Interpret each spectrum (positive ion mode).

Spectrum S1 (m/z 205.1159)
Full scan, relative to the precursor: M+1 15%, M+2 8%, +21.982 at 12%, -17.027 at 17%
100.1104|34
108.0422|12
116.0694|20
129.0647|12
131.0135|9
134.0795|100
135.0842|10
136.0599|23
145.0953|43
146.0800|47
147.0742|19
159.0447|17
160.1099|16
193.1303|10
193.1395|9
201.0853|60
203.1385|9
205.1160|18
Neutral losses: C2H4O2 to 145.0953. Fragments with one fitting formula: 146.0800 C6H12NO3+, 145.0953 C6H13N2O2+, 134.0795 C5H12NO3+, 129.0647 C5H9N2O2+, 116.0694 C5H10NO2+, 100.1104 C6H14N+. No formula scored well. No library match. RT = 260 s Energy setting: 14.

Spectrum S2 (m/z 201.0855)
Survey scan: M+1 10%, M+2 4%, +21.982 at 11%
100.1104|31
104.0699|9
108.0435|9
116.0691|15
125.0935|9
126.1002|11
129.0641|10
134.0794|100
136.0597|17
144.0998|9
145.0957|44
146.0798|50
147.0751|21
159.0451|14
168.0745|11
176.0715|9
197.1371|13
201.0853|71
Tentative composition C8H13N2O4+. Confidence 0.51. RT = 260 s Energy setting: 14.
Peaks: 201.0853: C8H13N2O4+ precursor | 147.0751: C5H11N2O3+ | 146.0798: C6H12NO3+ | 145.0957: C6H13N2O2+ | 136.0597: C4H10NO4+ | 134.0794: C5H12NO3+ | 129.0641: C5H9N2O2+ | 116.0691: C5H10NO2+ | 108.0435: C6H6NO+ | 104.0699: C4H10NO2+

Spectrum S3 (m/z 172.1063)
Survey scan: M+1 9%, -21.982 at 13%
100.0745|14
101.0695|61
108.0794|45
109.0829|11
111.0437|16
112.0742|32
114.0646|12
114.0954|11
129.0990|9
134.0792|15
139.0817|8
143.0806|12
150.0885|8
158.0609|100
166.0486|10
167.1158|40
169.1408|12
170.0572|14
Fragments with one fitting formula: 114.0646 C4H8N3O+, 111.0437 C6H7O2+, 108.0794 C7H10N+, 101.0695 C4H9N2O+. No formula scored well. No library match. RT = 273 s Energy setting: 11.3.

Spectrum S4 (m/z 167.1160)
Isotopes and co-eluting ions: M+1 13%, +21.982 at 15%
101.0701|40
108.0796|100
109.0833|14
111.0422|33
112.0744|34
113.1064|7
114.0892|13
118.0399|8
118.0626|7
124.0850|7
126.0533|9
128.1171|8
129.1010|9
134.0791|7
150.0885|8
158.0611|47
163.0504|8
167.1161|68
Fragments with one fitting formula: 124.0850 C6H10N3+, 113.1064 C6H13N2+, 108.0796 C7H10N+, 101.0701 C4H9N2O+. No formula scored well. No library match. RT = 277 s Energy setting: 11.

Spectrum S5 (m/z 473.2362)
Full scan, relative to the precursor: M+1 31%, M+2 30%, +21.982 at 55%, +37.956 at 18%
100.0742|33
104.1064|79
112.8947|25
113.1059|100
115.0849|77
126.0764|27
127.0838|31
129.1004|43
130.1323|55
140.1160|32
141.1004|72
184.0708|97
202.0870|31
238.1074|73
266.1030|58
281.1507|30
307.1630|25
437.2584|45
Neutral losses: HCl to 437.2584. Fragments with one fitting formula: 130.1323 C6H16N3+, 115.0849 C5H11N2O+, 113.1059 C6H13N2+, 104.1064 C5H14NO+. Commonly read as 104.1064 (choline), though other structures fit. No formula scored well. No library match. RT = 278 s Energy setting: 35.

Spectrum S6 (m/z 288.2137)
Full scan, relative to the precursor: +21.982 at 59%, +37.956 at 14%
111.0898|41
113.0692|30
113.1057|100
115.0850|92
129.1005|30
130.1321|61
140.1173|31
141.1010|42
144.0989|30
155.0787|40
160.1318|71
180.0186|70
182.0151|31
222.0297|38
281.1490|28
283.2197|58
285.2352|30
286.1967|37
Tentative composition C15H30NO4+. A better scan would help confirm this. Some main peaks are unassigned, so the spectrum may be mixed. RT = 279 s Energy setting: 21.

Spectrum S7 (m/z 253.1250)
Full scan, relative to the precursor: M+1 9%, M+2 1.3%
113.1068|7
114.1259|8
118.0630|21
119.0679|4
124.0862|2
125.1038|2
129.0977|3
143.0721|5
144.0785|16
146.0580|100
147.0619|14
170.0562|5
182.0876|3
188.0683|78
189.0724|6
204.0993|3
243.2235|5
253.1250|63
Fragments with one fitting formula: 113.1068 C6H13N2+. No formula scored well. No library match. RT = 281 s Energy setting: 18.

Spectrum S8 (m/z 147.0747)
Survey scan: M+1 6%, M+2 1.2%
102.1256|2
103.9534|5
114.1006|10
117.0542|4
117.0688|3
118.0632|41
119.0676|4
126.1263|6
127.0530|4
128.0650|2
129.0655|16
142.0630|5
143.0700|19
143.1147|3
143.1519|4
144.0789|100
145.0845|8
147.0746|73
Composition C5H11N2O3+; not identified further. A better scan would help confirm this. RT = 281 s Energy setting: 9.3.

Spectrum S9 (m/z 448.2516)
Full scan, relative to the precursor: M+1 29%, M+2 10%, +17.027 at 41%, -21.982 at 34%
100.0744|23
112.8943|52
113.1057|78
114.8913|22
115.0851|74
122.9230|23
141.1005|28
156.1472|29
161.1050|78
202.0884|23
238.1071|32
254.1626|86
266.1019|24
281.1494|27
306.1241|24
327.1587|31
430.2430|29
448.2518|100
Fragments with one fitting formula: 115.0851 C5H11N2O+, 113.1057 C6H13N2+. No formula scored well. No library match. RT = 286 s Energy setting: 33.4.

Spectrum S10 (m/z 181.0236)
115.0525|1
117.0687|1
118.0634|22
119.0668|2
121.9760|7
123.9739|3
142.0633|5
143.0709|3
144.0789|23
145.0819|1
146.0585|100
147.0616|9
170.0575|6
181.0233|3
No formula scored well. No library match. RT = 289 s Energy setting: 12.

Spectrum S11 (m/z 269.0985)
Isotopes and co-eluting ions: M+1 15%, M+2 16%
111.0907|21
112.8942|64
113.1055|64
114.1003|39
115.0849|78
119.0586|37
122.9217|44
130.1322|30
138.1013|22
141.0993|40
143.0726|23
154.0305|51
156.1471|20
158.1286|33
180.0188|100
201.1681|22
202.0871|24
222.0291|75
Fragments with one fitting formula: 138.1013 C7H12N3+, 130.1322 C6H16N3+, 119.0586 C7H7N2+, 115.0849 C5H11N2O+, 113.1055 C6H13N2+, 111.0907 C6H11N2+. No formula scored well. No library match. RT = 290 s Energy setting: 19.

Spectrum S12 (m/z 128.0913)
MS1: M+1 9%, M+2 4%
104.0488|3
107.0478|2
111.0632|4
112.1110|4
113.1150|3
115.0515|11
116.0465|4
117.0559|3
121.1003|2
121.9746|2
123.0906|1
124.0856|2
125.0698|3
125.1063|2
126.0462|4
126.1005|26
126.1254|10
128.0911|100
No formula scored well. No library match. RT = 293 s Energy setting: 8.

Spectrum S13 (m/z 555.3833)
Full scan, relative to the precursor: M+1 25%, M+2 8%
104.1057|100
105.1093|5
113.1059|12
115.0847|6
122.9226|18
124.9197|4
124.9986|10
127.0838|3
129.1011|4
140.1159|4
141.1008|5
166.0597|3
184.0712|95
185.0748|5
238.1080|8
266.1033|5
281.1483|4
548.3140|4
Fragments with one fitting formula: 113.1059 C6H13N2+, 104.1057 C5H14NO+. Commonly read as 104.1057 (choline), though other structures fit. No formula scored well. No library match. RT = 296 s Energy setting: 42.

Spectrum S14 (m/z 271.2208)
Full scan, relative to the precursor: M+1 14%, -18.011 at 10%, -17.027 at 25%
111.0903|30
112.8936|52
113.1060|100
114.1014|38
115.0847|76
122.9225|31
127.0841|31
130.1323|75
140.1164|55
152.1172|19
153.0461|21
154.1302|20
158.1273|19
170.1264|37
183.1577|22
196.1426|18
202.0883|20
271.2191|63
Fragments with one fitting formula: 158.1273 C7H16N3O+, 140.1164 C7H14N3+, 130.1323 C6H16N3+, 113.1060 C6H13N2+, 111.0903 C6H11N2+. No formula scored well. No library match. RT = 312 s Energy setting: 19.

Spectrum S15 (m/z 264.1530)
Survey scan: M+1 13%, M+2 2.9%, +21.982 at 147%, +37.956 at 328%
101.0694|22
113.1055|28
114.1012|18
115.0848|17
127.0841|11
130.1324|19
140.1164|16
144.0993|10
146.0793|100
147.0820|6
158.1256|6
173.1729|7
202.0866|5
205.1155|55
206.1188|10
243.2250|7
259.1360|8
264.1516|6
Fragments with one fitting formula: 146.0793 C6H12NO3+, 140.1164 C7H14N3+, 130.1324 C6H16N3+, 115.0848 C5H11N2O+, 114.1012 C5H12N3+, 113.1055 C6H13N2+, 101.0694 C4H9N2O+. Tentative formulas, best first: C10H22N3O5+ (score 0.45, explains 62%). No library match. RT = 335 s Energy setting: 19.

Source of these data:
Organism: Homo sapiens
Mass spectrometer: Agilent 6550 QTOF
Sample metadata: method: HILIC positive mode; material: follicular fluid; sample source: Follicular fluid; fertility status: Control
Project: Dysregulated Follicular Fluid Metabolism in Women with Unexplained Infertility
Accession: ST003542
